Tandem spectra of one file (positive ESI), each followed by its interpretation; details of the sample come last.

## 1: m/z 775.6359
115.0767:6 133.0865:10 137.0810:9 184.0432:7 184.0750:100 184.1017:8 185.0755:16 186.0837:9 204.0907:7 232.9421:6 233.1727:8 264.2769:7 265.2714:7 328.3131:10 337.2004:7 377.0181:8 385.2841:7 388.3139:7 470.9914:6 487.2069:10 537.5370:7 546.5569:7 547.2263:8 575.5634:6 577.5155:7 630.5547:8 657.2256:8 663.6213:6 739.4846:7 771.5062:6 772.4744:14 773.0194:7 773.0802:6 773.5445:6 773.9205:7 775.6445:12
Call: Assigned ions: 184.0750 C12H10NO+, 137.0810 C5H13O4+. Ion formula probably C43H88N2O7P+. RT 434 s.

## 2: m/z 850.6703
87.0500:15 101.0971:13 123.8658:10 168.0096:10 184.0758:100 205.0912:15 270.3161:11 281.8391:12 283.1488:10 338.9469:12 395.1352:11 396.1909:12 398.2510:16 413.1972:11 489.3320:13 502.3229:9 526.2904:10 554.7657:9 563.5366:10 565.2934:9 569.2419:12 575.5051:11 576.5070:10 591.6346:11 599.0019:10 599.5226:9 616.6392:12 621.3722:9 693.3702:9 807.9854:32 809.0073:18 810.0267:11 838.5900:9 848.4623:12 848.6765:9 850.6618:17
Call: Tentatively the lipid PC O-42:5 (C50H92NO7P, [M+H]+). Confidence 0.57. RT 486 s.

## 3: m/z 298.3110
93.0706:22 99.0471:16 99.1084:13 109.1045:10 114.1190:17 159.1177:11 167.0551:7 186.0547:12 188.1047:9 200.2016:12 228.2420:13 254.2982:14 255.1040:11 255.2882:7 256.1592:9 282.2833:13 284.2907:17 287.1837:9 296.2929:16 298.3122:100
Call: Fragment formulas: 200.2016 C12H26NO+, 93.0706 C7H9+. Ion formula probably C19H40NO+. RT 585 s.

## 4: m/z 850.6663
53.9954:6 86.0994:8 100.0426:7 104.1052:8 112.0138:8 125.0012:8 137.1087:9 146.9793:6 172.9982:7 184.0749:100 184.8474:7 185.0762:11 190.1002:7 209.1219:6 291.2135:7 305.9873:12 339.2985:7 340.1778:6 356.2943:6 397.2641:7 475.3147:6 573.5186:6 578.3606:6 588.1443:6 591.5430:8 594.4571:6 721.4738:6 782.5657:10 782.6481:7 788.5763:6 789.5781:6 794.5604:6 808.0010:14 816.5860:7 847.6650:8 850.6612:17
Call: Main product ions: 782.6481 C46H89NO6P+, 591.5430 C35H76O4P+, 475.3147 C25H48O6P+, 356.2943 C24H38NO+, 125.0012 C2H6O4P+. Probably PC O-42:5, C50H92NO7P, as [M+H]+. Confidence 0.74. RT 586 s.

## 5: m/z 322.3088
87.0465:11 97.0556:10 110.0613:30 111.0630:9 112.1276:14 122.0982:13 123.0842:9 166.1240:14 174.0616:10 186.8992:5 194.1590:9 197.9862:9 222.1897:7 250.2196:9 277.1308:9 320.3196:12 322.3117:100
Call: By mass alone: 110.0613 C6H8NO+. RT 658 s.

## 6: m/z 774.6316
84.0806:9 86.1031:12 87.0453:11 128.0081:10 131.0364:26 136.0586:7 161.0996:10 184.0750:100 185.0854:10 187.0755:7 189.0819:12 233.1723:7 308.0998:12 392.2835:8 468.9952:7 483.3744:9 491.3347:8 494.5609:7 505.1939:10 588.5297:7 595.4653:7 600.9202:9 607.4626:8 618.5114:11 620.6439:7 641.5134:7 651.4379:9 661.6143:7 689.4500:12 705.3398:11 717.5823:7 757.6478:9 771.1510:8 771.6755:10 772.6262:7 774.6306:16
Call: By mass alone: 87.0453 C4H7O2+, 84.0806 C5H10N+. RT 674 s.

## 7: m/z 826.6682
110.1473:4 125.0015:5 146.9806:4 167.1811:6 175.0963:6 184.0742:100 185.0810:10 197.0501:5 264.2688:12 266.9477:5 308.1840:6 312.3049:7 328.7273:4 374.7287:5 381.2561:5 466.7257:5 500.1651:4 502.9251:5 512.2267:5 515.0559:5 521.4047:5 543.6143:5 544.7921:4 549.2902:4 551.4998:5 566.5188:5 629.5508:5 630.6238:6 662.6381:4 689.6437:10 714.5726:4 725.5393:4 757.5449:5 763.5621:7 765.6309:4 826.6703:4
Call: Peaks explained: 689.6437 C45H85O4+, 264.2688 C18H34N+, 185.0810 C9H13O4+. Probably PC O-40:3, C48H92NO7P, as [M+H]+. Confidence 0.74. RT 797 s.

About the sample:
Organism listed for the study: Homo sapiens
Acquired on: maXis
Preparation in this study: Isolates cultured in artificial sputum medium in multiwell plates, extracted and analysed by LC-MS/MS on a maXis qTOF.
Medium: artificial sputum medium
Material: culture
Project: CF Strains ASM Media
Repository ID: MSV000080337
